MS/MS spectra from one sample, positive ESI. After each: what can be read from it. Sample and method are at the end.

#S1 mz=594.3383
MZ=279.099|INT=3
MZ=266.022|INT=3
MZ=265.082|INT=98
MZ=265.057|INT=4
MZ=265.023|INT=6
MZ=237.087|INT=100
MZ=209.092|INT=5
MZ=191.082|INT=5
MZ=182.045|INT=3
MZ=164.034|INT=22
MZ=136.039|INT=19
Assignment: [M+NH4]+ of C30H44N2O9; a weak lead is Antimycin A16, CCCCCCC1C(=O)OC(C)C(NC(=O)c2cccc(NC=O)c2O)C(=O)OC(C)C1OC(=O)CCC(C)CC or something close to it. Likely class: Benzene and substituted derivatives. Observed at 420 s.

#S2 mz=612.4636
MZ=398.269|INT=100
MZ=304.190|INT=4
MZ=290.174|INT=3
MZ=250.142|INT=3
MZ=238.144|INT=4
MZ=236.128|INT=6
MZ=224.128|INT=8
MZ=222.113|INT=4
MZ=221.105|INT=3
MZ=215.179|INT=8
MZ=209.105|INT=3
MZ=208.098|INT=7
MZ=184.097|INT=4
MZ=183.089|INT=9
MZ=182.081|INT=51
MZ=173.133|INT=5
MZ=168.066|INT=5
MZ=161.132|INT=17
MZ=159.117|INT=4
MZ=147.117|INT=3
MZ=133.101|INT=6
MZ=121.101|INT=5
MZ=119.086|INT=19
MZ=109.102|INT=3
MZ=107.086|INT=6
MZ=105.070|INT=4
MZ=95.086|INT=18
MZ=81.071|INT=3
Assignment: Tentative composition C38H62NO5+. Observed at 424 s.

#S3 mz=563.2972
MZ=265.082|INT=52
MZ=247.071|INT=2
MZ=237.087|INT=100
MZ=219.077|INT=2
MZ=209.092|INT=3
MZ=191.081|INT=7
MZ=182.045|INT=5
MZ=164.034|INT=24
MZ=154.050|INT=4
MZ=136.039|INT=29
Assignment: [M+H]+ of C29H42N2O9; a weak lead is CCCCCCCC1C(=O)OC(C)C(NC(=O)c2cccc(NC=O)c2O)C(=O)OC(C)C1OC(=O)CC(C)C or something close to it. Likely class: Benzene and substituted derivatives. Observed at 425 s.
Chance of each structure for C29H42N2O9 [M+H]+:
- CCCCCCCC1C(=O)OC(C)C(NC(=O)c2cccc(NC=O)c2O)C(=O)OC(C)C1OC(=O)CC(C)C 0.19
- not listed 0.81

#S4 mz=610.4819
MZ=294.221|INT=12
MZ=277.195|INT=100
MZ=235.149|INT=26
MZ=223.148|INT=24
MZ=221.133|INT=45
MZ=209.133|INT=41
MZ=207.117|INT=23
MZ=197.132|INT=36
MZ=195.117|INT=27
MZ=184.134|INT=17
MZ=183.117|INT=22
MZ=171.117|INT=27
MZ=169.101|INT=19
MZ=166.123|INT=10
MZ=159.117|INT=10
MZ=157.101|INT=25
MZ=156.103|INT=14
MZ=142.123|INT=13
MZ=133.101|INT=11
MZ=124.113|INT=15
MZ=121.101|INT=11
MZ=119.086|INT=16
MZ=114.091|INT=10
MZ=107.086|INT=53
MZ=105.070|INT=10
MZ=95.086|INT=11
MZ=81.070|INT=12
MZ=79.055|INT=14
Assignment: By mass alone: 171.117 C13H15+, 157.101 C12H13+, 156.103 C8H14NO2+, 124.113 C8H14N+, 119.086 C9H11+, 107.086 C8H11+, 81.070 C6H9+, 79.055 C6H7+. Tentative formulas, best first: C39H64NO4+ 0.39. Observed at 426 s.

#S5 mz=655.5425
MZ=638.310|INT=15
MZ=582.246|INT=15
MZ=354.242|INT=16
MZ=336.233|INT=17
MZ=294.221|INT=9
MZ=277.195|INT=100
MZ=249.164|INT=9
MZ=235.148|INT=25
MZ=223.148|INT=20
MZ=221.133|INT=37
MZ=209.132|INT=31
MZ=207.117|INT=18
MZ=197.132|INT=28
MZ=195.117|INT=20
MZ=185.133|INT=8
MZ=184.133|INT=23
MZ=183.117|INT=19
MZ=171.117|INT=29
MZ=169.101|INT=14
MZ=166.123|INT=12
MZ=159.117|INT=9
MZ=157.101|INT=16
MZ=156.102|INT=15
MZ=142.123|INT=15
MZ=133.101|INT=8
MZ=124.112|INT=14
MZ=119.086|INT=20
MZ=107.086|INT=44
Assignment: By mass alone: 171.117 C13H15+, 169.101 C13H13+, 159.117 C12H15+, 157.101 C12H13+, 133.101 C10H13+, 124.112 C8H14N+, 119.086 C9H11+, 107.086 C8H11+. Observed at 427 s.

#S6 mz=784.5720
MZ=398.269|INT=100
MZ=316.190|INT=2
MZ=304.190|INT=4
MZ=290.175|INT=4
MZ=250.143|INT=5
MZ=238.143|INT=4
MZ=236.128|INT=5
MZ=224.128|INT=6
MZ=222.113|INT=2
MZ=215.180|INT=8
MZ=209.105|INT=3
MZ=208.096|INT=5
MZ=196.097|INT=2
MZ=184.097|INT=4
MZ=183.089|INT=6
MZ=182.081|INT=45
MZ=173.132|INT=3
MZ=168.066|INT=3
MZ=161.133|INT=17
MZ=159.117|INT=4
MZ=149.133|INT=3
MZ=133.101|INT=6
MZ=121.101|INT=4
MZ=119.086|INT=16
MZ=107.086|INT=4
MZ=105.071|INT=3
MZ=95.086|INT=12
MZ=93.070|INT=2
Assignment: Tentative composition C47H78NO8+. Observed at 427 s.

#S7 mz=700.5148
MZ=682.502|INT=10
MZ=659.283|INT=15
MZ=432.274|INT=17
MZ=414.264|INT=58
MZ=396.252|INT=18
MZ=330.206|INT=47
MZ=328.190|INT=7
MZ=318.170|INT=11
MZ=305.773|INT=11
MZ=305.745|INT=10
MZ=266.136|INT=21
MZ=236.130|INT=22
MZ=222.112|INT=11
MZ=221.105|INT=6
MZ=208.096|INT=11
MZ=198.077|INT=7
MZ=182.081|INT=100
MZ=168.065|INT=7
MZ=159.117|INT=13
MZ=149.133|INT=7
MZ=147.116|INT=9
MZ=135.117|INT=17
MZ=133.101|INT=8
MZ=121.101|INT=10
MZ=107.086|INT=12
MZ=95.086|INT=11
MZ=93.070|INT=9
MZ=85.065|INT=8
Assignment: Losses from the precursor: H2O to 682.502. Tentative composition C42H70NO7+. Observed at 429 s.

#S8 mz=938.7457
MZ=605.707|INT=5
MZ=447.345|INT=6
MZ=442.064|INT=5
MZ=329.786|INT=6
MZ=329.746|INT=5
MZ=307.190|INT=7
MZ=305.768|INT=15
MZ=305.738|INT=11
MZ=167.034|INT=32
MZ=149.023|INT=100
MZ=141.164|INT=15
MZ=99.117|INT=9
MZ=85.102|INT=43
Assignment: By mass alone: 141.164 C10H21+, 99.117 C7H15+, 85.102 C6H13+. Observed at 430 s.

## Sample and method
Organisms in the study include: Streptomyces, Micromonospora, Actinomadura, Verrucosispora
Instrument: Q Exactive
Sample: strain: PTE-035; extract: ethyl acetate; time: 7 days; medium: medium A1; material: bacterial culture crude extract; method: Q Exactive, C18, positive mode
Data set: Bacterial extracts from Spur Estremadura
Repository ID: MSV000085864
